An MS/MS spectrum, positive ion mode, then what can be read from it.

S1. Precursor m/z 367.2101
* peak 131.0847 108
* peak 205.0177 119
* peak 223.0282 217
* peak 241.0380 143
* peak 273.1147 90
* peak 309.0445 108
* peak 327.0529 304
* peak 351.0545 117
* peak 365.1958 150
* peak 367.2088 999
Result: Unassigned. It comes off at 268 s.

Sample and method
Organism or sample type: Mus musculus
Acquired on: maXis
Preparation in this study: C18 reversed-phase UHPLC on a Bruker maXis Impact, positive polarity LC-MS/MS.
Study design: Mouse samples analysed by C18 reversed-phase LC-MS/MS in 96-well plate format as part of a SEED project.
Sample: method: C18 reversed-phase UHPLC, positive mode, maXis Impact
Title: SEED - select analysis files
Accession: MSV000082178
